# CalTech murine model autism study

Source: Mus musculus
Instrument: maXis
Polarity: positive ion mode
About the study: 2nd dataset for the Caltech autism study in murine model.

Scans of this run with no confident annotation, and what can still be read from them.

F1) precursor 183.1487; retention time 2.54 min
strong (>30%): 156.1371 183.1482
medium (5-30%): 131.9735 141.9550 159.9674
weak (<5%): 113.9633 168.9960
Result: Ion C10H19N2O+, likely [M+H]+ of C10H18N2O; structure open. Confidence 0.90.
Peak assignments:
- 183.1482 precursor
- 156.1371 C9H18NO+

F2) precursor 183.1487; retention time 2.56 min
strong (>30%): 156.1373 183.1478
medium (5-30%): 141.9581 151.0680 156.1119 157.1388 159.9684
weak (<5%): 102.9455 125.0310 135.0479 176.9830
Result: Ion C10H19N2O+, likely [M+H]+ of C10H18N2O; structure open. A better scan would help confirm this. Confidence 0.82.
Peak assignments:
- 183.1478 precursor
- 156.1373 C9H18NO+

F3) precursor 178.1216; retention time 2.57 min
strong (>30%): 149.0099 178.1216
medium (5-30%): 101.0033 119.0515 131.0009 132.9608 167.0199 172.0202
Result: Best ion formula, uncertain: C11H16NO+. A better scan would help confirm this. Much of the strong signal is not assigned to this ion.

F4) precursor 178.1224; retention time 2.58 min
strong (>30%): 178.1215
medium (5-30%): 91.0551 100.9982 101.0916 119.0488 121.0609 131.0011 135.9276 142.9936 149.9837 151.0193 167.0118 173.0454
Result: Best ion formula, uncertain: C11H16NO+. A better scan would help confirm this.

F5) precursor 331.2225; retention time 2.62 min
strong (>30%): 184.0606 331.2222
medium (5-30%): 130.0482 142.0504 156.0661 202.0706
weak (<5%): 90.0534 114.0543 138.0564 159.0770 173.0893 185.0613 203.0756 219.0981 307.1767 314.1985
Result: Ion C16H31N2O5+, likely [M+H]+ of C16H30N2O5; structure open. Class: Carboxylic acids and derivatives. Confidence 0.90.
Ranked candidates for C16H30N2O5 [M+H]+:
- CCCCC(CC)COC(=O)CCNC(CCC(N)=O)C(=O)O (in silico) (10%)
- CCCCCCCCOC(=O)CCNC(CCC(N)=O)C(=O)O (in silico) (3%)
- none of these (87%)
Peak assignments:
- 331.2222 precursor
- 219.0981 C8H15N2O5+
- 202.0706 C8H12NO5+
- 159.0770 C6H11N2O3+
- 156.0661 C7H10NO3+
- 142.0504 C6H8NO3+
- 130.0482 C5H8NO3+
- 114.0543 C5H8NO2+
- 90.0534 C3H8NO2+

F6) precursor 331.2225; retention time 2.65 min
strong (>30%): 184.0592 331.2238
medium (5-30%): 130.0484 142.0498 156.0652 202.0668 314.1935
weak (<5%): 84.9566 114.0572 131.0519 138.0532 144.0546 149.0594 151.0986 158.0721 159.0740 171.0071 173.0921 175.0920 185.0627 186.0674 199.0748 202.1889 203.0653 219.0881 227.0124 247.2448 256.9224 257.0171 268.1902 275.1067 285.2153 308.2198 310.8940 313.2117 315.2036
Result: Ion C16H31N2O5+, likely [M+H]+ of C16H30N2O5; structure open. Class: Carboxylic acids and derivatives. Confidence 0.88.
Ranked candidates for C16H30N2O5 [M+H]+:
- CCCCC(CC)COC(=O)CCNC(CCC(N)=O)C(=O)O (in silico) (10%)
- CCCCCCCCOC(=O)CCNC(CCC(N)=O)C(=O)O (in silico) (3%)
- none of these (87%)
Peak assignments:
- 331.2238 precursor
- 314.1935 C16H28NO5+
- 313.2117 C16H29N2O4+
- 285.2153 C15H29N2O3+
- 268.1902 C15H26NO3+
- 203.0653 C7H11N2O5+
- 173.0921 C7H13N2O3+
- 156.0652 C7H10NO3+
- 149.0594 C9H9O2+
- 142.0498 C6H8NO3+
- 138.0532 C7H8NO2+
- 130.0484 C5H8NO3+

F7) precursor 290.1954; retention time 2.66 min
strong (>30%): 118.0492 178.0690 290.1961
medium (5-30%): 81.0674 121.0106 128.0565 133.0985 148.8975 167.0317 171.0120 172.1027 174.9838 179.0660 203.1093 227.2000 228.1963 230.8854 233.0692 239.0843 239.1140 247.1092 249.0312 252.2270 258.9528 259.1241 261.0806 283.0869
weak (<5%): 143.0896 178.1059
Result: Composition C14H28NO5+; not identified further. A better scan would help confirm this.

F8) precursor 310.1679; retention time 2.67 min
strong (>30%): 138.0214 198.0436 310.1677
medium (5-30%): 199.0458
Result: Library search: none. Candidate ion formulas, none certain: C13H28NO5S+ 0.22.

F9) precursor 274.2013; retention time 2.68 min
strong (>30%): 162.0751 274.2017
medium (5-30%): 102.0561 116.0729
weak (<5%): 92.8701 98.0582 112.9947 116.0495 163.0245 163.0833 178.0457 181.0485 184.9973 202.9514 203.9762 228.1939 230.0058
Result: Ion C14H28NO4+, likely [M+H]+ of C14H27NO4; structure open. Class: Carboxylic acids and derivatives. A better scan would help confirm this. Confidence 0.74.
Peak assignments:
- 274.2017 precursor
- 228.1939 C13H26NO2+
- 162.0751 C6H12NO4+
- 116.0495 C8H6N+

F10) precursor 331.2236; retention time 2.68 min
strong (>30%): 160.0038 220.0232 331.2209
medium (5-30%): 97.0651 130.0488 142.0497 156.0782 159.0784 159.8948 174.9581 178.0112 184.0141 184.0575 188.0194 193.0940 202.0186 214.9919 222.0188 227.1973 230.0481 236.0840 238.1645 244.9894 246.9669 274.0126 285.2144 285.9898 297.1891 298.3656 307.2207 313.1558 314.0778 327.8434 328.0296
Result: Composition C16H31N2O5+; not identified further. A better scan would help confirm this. Much of the strong signal is not assigned to this ion.

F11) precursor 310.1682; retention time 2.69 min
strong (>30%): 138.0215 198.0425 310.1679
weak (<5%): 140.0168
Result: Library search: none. Candidate ion formulas, none certain: C13H28NO5S+ 0.61; C16H25ClN3O+ 0.12. If right, neutral C13H27NO5S, [M+H]+. Under C13H28NO5S+: assigned ions: 198.0425 C5H12NO5S+, 140.0168 C6H6NOS+, 138.0215 C3H8NO3S+.

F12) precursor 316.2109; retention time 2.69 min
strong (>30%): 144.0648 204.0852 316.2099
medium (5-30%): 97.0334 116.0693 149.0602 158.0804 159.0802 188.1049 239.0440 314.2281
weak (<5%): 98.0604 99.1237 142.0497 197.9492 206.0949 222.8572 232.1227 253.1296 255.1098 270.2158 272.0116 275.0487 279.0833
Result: Ion C16H30NO5+, likely [M+H]+ of C16H29NO5; structure open. Confidence 0.82.
Peak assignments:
- 316.2099 precursor
- 204.0852 C8H14NO5+
- 159.0802 C11H11O+
- 158.0804 C7H12NO3+
- 149.0602 C9H9O2+
- 144.0648 C6H10NO3+
- 142.0497 C6H8NO3+
- 116.0693 C5H10NO2+
- 98.0604 C5H8NO+

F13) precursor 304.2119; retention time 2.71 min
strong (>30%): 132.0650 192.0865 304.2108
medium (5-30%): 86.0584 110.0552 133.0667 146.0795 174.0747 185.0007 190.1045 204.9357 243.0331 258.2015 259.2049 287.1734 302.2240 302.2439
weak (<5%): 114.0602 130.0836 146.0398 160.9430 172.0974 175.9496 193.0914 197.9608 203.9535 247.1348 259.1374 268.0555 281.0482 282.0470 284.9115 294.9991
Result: Ion C15H30NO5+, likely [M+H]+ of C15H29NO5; structure open. Class: Carboxylic acids and derivatives. A better scan would help confirm this. Confidence 0.93.
Peak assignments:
- 304.2108 precursor
- 192.0865 C7H14NO5+
- 174.0747 C7H12NO4+
- 172.0974 C8H14NO3+
- 146.0795 C6H12NO3+
- 132.0650 C5H10NO3+

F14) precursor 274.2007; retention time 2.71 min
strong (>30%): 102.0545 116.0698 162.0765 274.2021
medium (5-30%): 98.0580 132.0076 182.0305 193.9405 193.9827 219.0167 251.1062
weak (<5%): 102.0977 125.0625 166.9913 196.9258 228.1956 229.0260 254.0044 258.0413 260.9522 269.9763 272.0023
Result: Ion C14H28NO4+, likely [M+H]+ of C14H27NO4; structure open. Class: Carboxylic acids and derivatives. A better scan would help confirm this. Confidence 0.74.
Peak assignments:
- 274.2021 precursor
- 228.1956 C13H26NO2+
- 162.0765 C6H12NO4+
- 116.0698 C5H10NO2+
- 102.0545 C4H8NO2+

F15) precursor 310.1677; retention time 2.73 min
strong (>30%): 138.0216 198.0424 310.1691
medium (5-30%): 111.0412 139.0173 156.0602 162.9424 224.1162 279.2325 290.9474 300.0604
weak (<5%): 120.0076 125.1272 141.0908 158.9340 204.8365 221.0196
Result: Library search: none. Candidate ion formulas, none certain: C13H28NO5S+ 0.18.

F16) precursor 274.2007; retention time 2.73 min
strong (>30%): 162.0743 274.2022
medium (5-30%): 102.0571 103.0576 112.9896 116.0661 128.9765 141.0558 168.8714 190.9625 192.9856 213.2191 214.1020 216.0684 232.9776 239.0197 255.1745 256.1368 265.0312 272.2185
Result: Composition C14H28NO4+; not identified further. A better scan would help confirm this.
